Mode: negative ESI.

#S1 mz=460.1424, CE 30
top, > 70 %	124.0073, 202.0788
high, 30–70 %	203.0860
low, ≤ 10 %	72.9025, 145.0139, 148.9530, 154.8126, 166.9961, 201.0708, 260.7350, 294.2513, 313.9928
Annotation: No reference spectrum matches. Formula candidates: C23H26NO7S- 0.34. RT 253 s.

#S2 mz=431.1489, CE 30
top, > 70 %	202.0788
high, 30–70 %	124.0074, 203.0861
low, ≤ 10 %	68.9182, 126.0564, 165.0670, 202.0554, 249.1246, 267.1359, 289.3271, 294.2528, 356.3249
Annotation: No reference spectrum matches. Formula candidates: C18H27N2O8S- 0.24; C20H24N4O5P- 0.20. RT 245 s.

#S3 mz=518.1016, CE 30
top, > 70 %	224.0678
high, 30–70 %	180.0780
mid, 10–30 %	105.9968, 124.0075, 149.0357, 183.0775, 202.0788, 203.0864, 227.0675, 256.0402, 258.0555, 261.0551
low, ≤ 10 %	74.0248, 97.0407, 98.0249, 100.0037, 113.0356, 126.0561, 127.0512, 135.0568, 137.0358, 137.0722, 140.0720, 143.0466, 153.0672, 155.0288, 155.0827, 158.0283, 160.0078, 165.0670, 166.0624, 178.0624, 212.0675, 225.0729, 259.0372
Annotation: C18H24N5O9S2-; most likely C18H25N5O9S2 as [M-H]-. No structure assigned. RT 245 s.
Assigned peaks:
74.0248 C2H4NO2-
98.0249 C4H4NO2-
105.9968 C2H4NO2S-
113.0356 C4H5N2O2-
124.0075 C2H6NO3S-
127.0512 C5H7N2O2-
143.0466 C5H7N2O3-
149.0357 C7H5N2O2-
153.0672 C7H9N2O2-
155.0288 C6H7N2OS-
155.0827 C7H11N2O2-
180.0780 C8H10N3O2-
183.0775 C8H11N2O3-
212.0675 C8H10N3O4-
224.0678 C9H10N3O4-
259.0372 C13H11N2S2-
Possible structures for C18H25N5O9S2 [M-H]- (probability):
N#CCCC(=O)NC(CSSCC(NC(=O)CCC=O)C(=O)NCC(=O)O)C(=O)NCC(=O)O (in silico) (13%)
other (87%)

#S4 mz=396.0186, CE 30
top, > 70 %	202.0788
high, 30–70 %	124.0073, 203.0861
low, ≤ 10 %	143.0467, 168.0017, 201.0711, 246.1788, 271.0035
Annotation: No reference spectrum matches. Formula candidates: C11H16N3O7P2S- 0.25. RT 251 s.

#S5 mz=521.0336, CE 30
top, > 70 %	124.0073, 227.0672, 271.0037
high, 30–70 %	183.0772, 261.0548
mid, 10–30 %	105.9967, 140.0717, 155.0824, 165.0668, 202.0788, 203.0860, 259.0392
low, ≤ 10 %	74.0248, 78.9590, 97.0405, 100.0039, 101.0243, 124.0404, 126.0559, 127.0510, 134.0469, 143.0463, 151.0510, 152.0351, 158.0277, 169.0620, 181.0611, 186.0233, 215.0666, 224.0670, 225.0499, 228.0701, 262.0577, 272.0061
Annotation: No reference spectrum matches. No confident formula. The spectrum may be mixed. RT 252 s.

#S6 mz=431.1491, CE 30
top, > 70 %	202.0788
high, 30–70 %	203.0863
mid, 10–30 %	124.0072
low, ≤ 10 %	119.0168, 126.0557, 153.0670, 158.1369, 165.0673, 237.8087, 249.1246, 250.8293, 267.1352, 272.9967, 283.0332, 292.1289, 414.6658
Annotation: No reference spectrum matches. Formula candidates: C18H27N2O8S- 0.24. RT 250 s.

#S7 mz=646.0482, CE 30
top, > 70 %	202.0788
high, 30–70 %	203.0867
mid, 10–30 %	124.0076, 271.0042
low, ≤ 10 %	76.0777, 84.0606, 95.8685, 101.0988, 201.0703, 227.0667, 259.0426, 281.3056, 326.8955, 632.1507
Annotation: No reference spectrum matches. Formula candidates: C22H22N3O16P2- 0.12. RT 253 s.

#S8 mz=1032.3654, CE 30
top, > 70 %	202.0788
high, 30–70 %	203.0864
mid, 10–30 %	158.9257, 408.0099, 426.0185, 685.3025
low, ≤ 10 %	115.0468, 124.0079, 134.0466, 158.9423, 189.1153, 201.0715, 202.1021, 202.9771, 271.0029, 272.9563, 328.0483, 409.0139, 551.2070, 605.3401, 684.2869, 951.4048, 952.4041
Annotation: Tentatively octadecanoyl-CoA, CCCCCCCCCCCCCCCCCC(=O)SCCNC(=O)CCNC(=O)C(O)C(C)(C)COP(=O)(O)OP(=O)(O)OCC1OC(n2cnc3c(N)ncnc32)C(O)C1OP(=O)(O)O or a related isomer (C39H70N7O17P3S, [M-H]-). RT 253 s.
Assigned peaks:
202.1021 C8H16N3OS-
952.4041 C39H68N7O14P2S- (loss of HPO3)
Possible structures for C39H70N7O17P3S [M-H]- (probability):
octadecanoyl-CoA, CCCCCCCCCCCCCCCCCC(=O)SCCNC(=O)CCNC(=O)C(O)C(C)(C)COP(=O)(O)OP(=O)(O)OCC1OC(n2cnc3c(N)ncnc32)C(O)C1OP(=O)(O)O (69%)
other (31%)

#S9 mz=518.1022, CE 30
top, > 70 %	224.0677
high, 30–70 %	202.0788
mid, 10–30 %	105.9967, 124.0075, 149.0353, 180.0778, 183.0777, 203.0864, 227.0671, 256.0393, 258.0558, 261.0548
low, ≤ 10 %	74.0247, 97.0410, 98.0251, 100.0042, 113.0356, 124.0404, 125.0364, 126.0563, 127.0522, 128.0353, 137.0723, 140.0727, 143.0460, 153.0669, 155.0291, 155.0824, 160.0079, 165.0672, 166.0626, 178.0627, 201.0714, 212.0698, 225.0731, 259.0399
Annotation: C18H24N5O9S2-; most likely C18H25N5O9S2 as [M-H]-. No structure assigned. RT 254 s.
Assigned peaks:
74.0247 C2H4NO2-
98.0251 C4H4NO2-
105.9967 C2H4NO2S-
113.0356 C4H5N2O2-
124.0075 C2H6NO3S-
127.0522 C5H7N2O2-
143.0460 C5H7N2O3-
149.0353 C7H5N2O2-
153.0669 C7H9N2O2-
155.0824 C7H11N2O2-
160.0079 C5H6NO3S-
180.0778 C8H10N3O2-
183.0777 C8H11N2O3-
224.0677 C9H10N3O4-
227.0671 C9H11N2O5-
Possible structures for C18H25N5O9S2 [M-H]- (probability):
N#CCCC(=O)NC(CSSCC(NC(=O)CCC=O)C(=O)NCC(=O)O)C(=O)NCC(=O)O (in silico) (13%)
other (87%)

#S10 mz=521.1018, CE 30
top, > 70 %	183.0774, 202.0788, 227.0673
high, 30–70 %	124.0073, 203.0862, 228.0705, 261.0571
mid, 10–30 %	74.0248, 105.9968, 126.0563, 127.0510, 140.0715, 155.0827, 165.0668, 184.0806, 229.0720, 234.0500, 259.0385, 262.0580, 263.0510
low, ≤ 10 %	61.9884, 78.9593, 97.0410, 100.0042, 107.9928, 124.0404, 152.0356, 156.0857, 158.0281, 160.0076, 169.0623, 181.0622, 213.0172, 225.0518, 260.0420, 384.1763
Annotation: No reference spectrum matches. Formula candidates: C18H25N4O10S2- 0.42. RT 248 s.

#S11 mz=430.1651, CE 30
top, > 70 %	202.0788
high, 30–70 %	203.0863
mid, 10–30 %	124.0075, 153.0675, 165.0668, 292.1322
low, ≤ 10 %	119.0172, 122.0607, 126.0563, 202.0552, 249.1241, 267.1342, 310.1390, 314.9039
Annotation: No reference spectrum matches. Formula candidates: C18H28N3O7S- 0.29. RT 248 s.

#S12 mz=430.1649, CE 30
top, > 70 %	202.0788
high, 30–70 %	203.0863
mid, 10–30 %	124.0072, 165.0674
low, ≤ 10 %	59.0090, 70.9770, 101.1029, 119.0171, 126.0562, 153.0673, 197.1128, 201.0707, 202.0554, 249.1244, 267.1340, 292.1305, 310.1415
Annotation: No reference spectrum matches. Formula candidates: C18H28N3O7S- 0.33. RT 254 s.

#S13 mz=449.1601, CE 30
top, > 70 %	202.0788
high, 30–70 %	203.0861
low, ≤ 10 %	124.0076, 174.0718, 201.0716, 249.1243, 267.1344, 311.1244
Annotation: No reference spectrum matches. Formula candidates: C18H29N2O9S- 0.42. RT 249 s.

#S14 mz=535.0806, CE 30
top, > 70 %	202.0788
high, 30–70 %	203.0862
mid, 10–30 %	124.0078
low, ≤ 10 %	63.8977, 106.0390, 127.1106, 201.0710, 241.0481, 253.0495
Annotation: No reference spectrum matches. Formula candidates: C18H23N4O11S2- 0.10. RT 249 s.

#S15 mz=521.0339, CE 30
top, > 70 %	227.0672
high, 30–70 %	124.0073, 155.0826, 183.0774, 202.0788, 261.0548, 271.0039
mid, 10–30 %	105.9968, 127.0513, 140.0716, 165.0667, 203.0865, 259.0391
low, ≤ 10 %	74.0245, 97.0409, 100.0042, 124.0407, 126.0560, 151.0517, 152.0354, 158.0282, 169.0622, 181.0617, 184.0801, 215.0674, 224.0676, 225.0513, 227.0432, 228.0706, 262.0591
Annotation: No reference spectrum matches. No confident formula. The spectrum may be mixed. RT 241 s.

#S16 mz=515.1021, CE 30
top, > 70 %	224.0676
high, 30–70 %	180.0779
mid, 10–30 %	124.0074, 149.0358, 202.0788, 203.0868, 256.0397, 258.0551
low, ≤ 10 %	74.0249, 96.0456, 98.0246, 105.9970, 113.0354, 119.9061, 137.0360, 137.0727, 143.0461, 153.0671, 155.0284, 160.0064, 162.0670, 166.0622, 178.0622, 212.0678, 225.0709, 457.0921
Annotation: C18H23N6O8S2-; most likely C18H24N6O8S2 as [M-H]-. No structure assigned. RT 244 s.
Assigned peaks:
98.0246 C4H4NO2-
105.9970 C2H4NO2S-
113.0354 C4H5N2O2-
124.0074 C2H6NO3S-
143.0461 C5H7N2O3-
149.0358 C7H5N2O2-
153.0671 C7H9N2O2-
155.0284 C6H7N2OS-
180.0779 C8H10N3O2-
212.0678 C8H10N3O4-
224.0676 C9H10N3O4-
Possible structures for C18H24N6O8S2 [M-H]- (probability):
N#CCCC(=O)NC(CSSCC(NC(=O)CCC#N)C(=O)NCC(=O)O)C(=O)NCC(=O)O (in silico) (13%)
other (87%)

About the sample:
Acquired on: Thermo Orbitrap Exploris 120
Run type: pooled QC
Sample: material: Tumor cells; chromatography: HILIC; ACQUITY UPLC BEH Amide (150 x 2.1 mm, 1.7 μm)
Project: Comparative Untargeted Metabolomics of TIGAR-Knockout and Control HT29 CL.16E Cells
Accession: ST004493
